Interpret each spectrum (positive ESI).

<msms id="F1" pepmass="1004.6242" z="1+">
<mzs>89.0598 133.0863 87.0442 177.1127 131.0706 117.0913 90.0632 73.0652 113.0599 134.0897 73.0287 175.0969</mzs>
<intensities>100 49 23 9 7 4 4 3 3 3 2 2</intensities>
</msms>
[M+NH4]+ of C44H90O23, probably OCCOCCOCCOCCOCCOCCOCCOCCOCCOCCOCCOCCOCCOCCOCCOCCOCCOCCOCCOCCOCCOCCO. Likely class: Organooxygen compounds. RT 189 s.
Chance of each structure for C44H90O23 [M+NH4]+: OCCOCCOCCOCCOCCOCCOCCOCCOCCOCCOCCOCCOCCOCCOCCOCCOCCOCCOCCOCCOCCOCCO, p=0.74 | none of these, p=0.26

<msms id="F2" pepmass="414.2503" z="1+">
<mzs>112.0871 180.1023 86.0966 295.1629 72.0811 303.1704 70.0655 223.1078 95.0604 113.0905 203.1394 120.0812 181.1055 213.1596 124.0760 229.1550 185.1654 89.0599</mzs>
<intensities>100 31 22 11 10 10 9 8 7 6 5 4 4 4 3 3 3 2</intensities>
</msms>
By mass alone: 112.0871 C5H10N3+, 95.0604 C5H7N2+, 86.0966 C5H12N+, 72.0811 C4H10N+, 70.0655 C4H8N+. Formula candidates: C22H32N5O3+, score 0.41. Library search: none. RT 155 s.

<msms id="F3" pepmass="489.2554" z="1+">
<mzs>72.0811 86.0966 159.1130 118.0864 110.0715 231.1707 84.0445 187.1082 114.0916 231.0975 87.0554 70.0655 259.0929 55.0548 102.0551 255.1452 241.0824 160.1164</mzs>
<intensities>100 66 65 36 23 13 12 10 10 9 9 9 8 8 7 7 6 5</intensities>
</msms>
Tentative composition C21H37N4O9+. This scan alone may not settle the call. RT 142 s.

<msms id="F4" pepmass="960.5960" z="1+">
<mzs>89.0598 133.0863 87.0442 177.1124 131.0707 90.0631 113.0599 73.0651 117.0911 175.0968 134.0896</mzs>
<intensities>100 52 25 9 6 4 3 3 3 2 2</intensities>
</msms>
Peaks explained: 133.0863 C6H13O3+, 89.0598 C4H9O2+, 87.0442 C4H7O2+. [M+NH4]+ of C42H86O22, probably OCCOCCOCCOCCOCCOCCOCCOCCOCCOCCOCCOCCOCCOCCOCCOCCOCCOCCOCCOCCOCCO. Likely class: Organooxygen compounds. RT 187 s.
Chance of each structure for C42H86O22 [M+NH4]+: OCCOCCOCCOCCOCCOCCOCCOCCOCCOCCOCCOCCOCCOCCOCCOCCOCCOCCOCCOCCOCCO, p=0.77 | none of these, p=0.23

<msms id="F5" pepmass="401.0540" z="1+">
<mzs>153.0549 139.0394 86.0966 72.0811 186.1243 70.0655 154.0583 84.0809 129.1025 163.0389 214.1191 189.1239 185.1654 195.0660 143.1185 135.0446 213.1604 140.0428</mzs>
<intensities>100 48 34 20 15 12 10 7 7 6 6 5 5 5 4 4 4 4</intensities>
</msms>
By mass alone: 153.0549 C8H9O3+, 139.0394 C7H7O3+, 129.1025 C6H13N2O+, 86.0966 C5H12N+, 84.0809 C5H10N+, 72.0811 C4H10N+, 70.0655 C4H8N+. No formula scored well. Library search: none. RT 141 s.

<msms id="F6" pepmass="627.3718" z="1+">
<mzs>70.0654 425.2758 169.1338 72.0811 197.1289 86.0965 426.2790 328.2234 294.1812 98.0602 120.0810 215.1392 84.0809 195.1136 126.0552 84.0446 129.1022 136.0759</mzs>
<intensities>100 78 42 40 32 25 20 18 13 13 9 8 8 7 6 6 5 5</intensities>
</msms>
Likely formula C29H50N6O9 ([M+H]+, ion C29H51N6O9+). RT 159 s.

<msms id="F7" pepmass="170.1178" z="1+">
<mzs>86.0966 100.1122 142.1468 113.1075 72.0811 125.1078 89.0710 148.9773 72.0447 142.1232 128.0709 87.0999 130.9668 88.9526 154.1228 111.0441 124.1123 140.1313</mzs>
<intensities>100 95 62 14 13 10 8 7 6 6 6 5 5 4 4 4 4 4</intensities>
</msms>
Main product ions: 100.1122 C6H14N+, 86.0966 C5H12N+, 72.0811 C4H10N+. Likely formula C9H15NO2 ([M+H]+, ion C9H16NO2+). RT 167 s.

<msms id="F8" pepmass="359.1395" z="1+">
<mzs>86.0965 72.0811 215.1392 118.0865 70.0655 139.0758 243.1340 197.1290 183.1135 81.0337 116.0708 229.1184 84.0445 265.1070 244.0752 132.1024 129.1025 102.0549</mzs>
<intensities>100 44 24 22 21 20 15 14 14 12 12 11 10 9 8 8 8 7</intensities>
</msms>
By mass alone: 139.0758 C8H11O2+, 118.0865 C5H12NO2+, 116.0708 C5H10NO2+, 86.0965 C5H12N+, 84.0445 C4H6NO+, 81.0337 C5H5O+, 72.0811 C4H10N+, 70.0655 C4H8N+. No formula scored well. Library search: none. RT 134 s.

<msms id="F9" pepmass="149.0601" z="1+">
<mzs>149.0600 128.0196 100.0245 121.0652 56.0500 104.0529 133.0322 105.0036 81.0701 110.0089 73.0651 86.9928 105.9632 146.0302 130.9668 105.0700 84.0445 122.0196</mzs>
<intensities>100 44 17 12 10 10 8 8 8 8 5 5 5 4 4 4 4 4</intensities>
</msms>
Neutral losses: CO to 121.0652. Tentative composition C9H9O2+. The call may need more than this one scan. RT 138 s.

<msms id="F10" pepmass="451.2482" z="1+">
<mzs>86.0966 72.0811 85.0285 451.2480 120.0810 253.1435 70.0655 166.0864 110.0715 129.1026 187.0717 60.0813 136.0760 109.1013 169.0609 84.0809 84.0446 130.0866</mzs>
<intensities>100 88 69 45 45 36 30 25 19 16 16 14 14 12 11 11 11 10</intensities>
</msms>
By mass alone: 129.1026 C6H13N2O+, 120.0810 C8H10N+, 110.0715 C5H8N3+, 86.0966 C5H12N+, 85.0285 C4H5O2+, 72.0811 C4H10N+, 70.0655 C4H8N+, 60.0813 C3H10N+. No formula scored well. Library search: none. RT 152 s.

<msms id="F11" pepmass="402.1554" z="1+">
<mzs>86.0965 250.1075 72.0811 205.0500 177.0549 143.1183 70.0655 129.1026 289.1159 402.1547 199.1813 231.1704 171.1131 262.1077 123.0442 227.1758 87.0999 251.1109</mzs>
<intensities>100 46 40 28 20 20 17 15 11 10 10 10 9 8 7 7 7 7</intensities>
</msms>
Tentative composition C21H24NO7+. This ion alone may not settle the call. RT 167 s.

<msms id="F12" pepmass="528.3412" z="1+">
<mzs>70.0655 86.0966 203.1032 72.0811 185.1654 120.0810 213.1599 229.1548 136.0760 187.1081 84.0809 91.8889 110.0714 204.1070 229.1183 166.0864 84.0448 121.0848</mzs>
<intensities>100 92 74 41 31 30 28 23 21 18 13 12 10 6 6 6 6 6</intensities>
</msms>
Tentative composition C25H46N5O7+. RT 159 s.
Chance of each structure for C25H45N5O7 [M+H]+: CC(C)CC(NC(=O)C(N)C(C)C)C(=O)NC(CC(C)C)C(=O)N1CCCC1C(=O)NC(CO)C(=O)O, p=0.11 | none of these, p=0.89

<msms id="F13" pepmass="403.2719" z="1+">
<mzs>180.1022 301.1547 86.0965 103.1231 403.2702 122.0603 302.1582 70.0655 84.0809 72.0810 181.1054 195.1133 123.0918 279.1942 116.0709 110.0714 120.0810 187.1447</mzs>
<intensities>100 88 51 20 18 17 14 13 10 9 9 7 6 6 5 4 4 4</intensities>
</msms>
By mass alone: 123.0918 C7H11N2+, 122.0603 C7H8NO+, 116.0709 C5H10NO2+, 103.1231 C5H15N2+, 86.0965 C5H12N+, 84.0809 C5H10N+, 72.0810 C4H10N+, 70.0655 C4H8N+. No formula scored well. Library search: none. RT 151 s.

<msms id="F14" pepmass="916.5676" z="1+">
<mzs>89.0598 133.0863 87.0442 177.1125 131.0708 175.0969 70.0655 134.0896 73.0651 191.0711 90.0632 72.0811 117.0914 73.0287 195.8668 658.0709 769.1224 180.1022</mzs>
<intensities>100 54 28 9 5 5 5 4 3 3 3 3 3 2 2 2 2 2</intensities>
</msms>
Peaks explained: 133.0863 C6H13O3+, 89.0598 C4H9O2+, 87.0442 C4H7O2+. [M+NH4]+ of C40H82O21, probably OCCOCCOCCOCCOCCOCCOCCOCCOCCOCCOCCOCCOCCOCCOCCOCCOCCOCCOCCOCCO. RT 186 s.
Chance of each structure for C40H82O21 [M+NH4]+: OCCOCCOCCOCCOCCOCCOCCOCCOCCOCCOCCOCCOCCOCCOCCOCCOCCOCCOCCOCCO, p=0.76 | none of these, p=0.24

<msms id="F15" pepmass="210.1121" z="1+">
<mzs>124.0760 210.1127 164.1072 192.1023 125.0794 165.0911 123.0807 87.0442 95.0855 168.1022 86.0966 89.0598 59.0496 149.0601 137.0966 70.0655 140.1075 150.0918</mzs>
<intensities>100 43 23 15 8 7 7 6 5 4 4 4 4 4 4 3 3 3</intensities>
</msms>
Neutral losses: H2O to 192.1023, CH2O2 to 164.1072. Likely formula C11H15NO3 ([M+H]+, ion C11H16NO3+). RT 169 s.

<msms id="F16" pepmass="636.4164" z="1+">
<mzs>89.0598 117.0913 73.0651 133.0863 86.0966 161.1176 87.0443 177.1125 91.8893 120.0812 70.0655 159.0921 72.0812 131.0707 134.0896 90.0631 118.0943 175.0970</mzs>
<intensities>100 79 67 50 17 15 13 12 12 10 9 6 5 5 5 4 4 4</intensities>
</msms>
Fragments: 133.0863 C6H13O3+, 117.0913 C6H13O2+, 89.0598 C4H9O2+, 73.0651 C4H9O+. Tentatively CCOCCOCCOCCOCCOCCOCCOCCOCCOCCOCCOCCOCCOCCO (C28H58O14, [M+NH4]+). Likely class: Organooxygen compounds. RT 189 s.
Chance of each structure for C28H58O14 [M+NH4]+: CCOCCOCCOCCOCCOCCOCCOCCOCCOCCOCCOCCOCCOCCO, p=0.66 | none of these, p=0.34

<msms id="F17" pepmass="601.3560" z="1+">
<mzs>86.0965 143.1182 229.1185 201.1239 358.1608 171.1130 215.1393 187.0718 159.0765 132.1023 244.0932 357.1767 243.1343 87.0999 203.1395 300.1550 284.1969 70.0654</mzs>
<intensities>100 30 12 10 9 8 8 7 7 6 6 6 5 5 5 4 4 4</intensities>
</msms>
Assigned ions: 358.1608 C15H24N3O7+, 229.1185 C10H17N2O4+, 201.1239 C9H17N2O3+, 171.1130 C8H15N2O2+, 143.1182 C7H15N2O+, 86.0965 C5H12N+. Likely formula C27H48N6O9 ([M+H]+, ion C27H49N6O9+). RT 178 s.

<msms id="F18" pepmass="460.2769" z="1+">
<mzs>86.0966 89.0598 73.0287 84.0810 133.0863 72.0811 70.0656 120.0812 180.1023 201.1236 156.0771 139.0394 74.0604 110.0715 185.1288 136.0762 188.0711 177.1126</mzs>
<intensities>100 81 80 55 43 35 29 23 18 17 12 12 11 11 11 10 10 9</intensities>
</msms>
The ion is C19H42NO11+. This scan alone may not settle the call. RT 165 s.

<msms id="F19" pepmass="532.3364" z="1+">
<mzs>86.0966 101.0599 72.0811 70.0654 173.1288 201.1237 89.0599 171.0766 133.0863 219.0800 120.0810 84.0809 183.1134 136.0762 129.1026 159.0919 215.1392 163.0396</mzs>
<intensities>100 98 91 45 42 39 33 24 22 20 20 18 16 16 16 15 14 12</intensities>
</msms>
By mass alone: 173.1288 C8H17N2O2+, 171.0766 C7H11N2O3+, 133.0863 C6H13O3+, 101.0599 C5H9O2+, 89.0599 C4H9O2+, 86.0966 C5H12N+, 72.0811 C4H10N+, 70.0654 C4H8N+. No formula scored well. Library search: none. RT 166 s.

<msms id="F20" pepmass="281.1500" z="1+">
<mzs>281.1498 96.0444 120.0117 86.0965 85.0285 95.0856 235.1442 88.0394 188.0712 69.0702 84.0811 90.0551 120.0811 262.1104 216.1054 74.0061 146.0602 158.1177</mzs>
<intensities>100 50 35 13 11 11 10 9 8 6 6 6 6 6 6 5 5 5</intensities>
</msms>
Neutral losses: CH2O2 to 235.1442. Assigned ions: 96.0444 C5H6NO+, 86.0965 C5H12N+, 85.0285 C4H5O2+. Tentative composition C14H21N2O4+. Likely class: Carboxylic acids and derivatives. RT 138 s.

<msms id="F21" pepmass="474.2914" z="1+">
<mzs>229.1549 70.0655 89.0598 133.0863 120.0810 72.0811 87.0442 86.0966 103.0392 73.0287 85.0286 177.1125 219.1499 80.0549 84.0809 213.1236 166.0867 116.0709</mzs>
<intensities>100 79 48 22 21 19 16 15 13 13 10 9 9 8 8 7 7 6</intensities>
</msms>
Tentative composition C20H44NO11+. The call may need more than this one scan. RT 188 s.

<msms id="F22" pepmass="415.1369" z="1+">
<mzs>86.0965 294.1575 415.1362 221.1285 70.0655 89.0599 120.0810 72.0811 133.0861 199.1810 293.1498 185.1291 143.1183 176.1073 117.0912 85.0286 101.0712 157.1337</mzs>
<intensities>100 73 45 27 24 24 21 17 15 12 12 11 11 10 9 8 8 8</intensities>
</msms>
By mass alone: 143.1183 C7H15N2O+, 133.0861 C6H13O3+, 120.0810 C8H10N+, 117.0912 C6H13O2+, 89.0599 C4H9O2+, 86.0965 C5H12N+, 72.0811 C4H10N+, 70.0655 C4H8N+. No formula scored well. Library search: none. RT 173 s.

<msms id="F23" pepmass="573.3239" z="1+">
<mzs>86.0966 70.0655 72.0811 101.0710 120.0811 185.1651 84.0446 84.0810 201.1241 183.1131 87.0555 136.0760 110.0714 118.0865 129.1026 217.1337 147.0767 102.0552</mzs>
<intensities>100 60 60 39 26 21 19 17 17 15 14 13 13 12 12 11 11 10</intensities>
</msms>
Tentative composition C25H45N6O9+. This ion alone may not settle the call. RT 141 s.

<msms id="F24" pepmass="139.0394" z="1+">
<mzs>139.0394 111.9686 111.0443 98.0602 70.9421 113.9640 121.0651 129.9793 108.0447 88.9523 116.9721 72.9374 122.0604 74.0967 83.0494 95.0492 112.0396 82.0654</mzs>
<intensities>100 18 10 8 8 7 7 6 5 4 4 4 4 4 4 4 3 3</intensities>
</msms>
Neutral losses: CO to 111.0443, CO2 to 95.0492. Tentative composition C7H7O3+. May be an in-source fragment. RT 138 s.

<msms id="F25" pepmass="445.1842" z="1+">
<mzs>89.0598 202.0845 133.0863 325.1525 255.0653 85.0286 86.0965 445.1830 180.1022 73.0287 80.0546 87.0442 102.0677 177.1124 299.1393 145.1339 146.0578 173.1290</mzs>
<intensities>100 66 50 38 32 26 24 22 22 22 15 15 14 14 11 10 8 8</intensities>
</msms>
By mass alone: 173.1290 C8H17N2O2+, 145.1339 C7H17N2O+, 133.0863 C6H13O3+, 89.0598 C4H9O2+, 87.0442 C4H7O2+, 86.0965 C5H12N+, 85.0286 C4H5O2+, 73.0287 C3H5O2+. No formula scored well. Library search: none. RT 180 s.

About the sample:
Source: Homo sapiens
Instrument: Q Exactive
Preparation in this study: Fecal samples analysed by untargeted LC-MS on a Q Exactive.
Clinical group: inflammatory bowel disease
Material: feces
Study: IBD Stool Samples Metabolomics
MassIVE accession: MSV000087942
